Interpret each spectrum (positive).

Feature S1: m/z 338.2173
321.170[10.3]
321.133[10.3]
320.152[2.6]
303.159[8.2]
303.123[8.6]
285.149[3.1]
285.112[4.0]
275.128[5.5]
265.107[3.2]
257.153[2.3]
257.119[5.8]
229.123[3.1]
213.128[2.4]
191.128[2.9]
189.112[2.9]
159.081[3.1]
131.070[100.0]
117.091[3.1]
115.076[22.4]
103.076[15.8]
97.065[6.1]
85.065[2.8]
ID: C15H32NO7+; most likely C15H28O7 as [M+NH4]+. No structure assigned. Eluted at 351 s.
Annotated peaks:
- 97.065 = C6H9O+
- 103.076 = C5H11O2+
- 115.076 = C6H11O2+
- 131.070 = C6H11O3+

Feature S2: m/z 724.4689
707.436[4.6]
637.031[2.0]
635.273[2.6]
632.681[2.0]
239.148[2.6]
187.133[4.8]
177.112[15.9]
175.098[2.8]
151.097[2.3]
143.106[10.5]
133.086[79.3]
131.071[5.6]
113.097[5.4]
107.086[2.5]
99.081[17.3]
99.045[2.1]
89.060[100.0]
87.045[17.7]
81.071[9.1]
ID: Tentative composition C32H70NO16+. Eluted at 353 s.
Annotated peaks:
- 81.071 = C6H9+
- 87.045 = C4H7O2+
- 89.060 = C4H9O2+
- 99.081 = C6H11O+
- 113.097 = C7H13O+
- 131.071 = C6H11O3+
- 133.086 = C6H13O3+
- 143.106 = C8H15O2+
- 177.112 = C8H17O4+
- 187.133 = C10H19O3+
Possible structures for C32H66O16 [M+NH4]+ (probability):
- 0.11 OCCOCCOCCOCCOCCOCCOCCOCCCCOCCOCCOCCOCCOCCOCCOCCO (in silico)
- 0.04 CCOCCOCCOCCOCCOCCOCCOCCOCCOCCOCCOCCOCCOCCOCCOCCO
- 0.85 something else

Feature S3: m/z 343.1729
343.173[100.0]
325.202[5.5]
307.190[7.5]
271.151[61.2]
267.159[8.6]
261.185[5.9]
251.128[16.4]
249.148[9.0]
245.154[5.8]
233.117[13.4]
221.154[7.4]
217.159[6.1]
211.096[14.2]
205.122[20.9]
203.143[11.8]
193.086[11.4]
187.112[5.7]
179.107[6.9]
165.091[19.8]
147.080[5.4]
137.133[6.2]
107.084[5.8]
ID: Tentative composition C15H28NaO7+. Eluted at 354 s.
Annotated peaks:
- 137.133 = C10H17+
- 147.080 = C10H11O+
- 165.091 = C10H13O2+
- 179.107 = C11H15O2+
- 187.112 = C13H15O+
- 203.143 = C14H19O+
- 205.122 = C13H17O2+
- 221.154 = C14H21O2+
- 233.117 = C14H17O3+
- 249.148 = C15H21O3+
- 251.128 = C14H19O4+
- 267.159 = C15H23O4+
- 343.173 = C15H28NaO7+ (precursor)
Possible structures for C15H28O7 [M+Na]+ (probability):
- 0.10 C=CC(=O)OCCOCCOCCOCCOCCOCC
- 0.04 C=CC(=O)OC(C)COCC(COCC(C)O)OCC(C)O
- 0.86 something else

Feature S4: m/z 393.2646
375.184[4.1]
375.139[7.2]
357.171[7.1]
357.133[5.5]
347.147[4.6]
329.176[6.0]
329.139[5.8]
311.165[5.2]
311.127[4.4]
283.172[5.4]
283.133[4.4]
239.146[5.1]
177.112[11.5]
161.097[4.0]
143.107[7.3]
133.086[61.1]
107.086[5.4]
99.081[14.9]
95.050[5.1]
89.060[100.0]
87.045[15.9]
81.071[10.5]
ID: Tentative composition C23H37O5+. Eluted at 356 s.
Annotated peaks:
- 81.071 = C6H9+
- 87.045 = C4H7O2+
- 95.050 = C6H7O+
- 99.081 = C6H11O+
- 107.086 = C8H11+
- 143.107 = C8H15O2+

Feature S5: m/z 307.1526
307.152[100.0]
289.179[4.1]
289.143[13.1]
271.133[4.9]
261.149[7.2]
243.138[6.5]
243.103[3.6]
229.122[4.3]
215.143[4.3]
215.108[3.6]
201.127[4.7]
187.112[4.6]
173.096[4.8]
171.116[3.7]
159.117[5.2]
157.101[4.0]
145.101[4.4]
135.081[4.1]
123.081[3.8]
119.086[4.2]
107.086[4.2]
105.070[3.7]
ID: Precursor loses H2O to 289.143, 2 H2O to 271.133, CH2O2 to 261.149, CH2O2 + H2O to 243.138. Low-mass fragments fit 159.117 C12H15+, 157.101 C12H13+, 145.101 C11H13+, 135.081 C9H11O+, 123.081 C8H11O+, 119.086 C9H11+, 107.086 C8H11+, 105.070 C8H9+. Eluted at 356 s.

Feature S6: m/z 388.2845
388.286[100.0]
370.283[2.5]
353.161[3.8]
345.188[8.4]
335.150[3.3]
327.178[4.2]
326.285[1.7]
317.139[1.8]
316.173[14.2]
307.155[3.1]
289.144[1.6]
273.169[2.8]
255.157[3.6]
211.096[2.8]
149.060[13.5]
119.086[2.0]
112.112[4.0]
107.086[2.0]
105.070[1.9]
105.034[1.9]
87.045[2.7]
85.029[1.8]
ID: Tentative composition C24H38NO3+. The call may need more than this one scan. Eluted at 357 s.

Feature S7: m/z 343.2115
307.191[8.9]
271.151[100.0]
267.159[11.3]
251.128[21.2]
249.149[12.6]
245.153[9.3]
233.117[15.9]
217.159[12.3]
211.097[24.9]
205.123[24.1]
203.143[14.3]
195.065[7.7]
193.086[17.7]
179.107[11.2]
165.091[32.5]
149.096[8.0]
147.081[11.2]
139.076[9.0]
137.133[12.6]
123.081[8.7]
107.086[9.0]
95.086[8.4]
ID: C18H31O6+; most likely C18H30O6 as [M+H]+. No structure assigned. Eluted at 357 s.

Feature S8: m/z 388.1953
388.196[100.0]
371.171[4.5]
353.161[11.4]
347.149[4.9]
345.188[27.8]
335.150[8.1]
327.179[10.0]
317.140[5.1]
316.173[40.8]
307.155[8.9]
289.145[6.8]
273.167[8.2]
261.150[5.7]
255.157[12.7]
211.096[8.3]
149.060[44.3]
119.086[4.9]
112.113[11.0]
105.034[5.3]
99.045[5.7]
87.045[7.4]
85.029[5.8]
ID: Precursor loses NH3 to 371.171. Low-mass fragments fit 119.086 C9H11+, 112.113 C7H14N+, 99.045 C5H7O2+, 87.045 C4H7O2+, 85.029 C4H5O2+. Eluted at 358 s.

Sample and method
Source given for the study: environmental samples
Acquired on: Q Exactive
Preparation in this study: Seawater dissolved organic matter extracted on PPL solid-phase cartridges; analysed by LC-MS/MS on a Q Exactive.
Extract: PPL solid phase extraction
Setting: coastal survey (SMART)
Material: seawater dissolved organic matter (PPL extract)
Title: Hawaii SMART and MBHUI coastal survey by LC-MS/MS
Keywords: DOM, Hawaii, Non-targeted LC-MS/MS
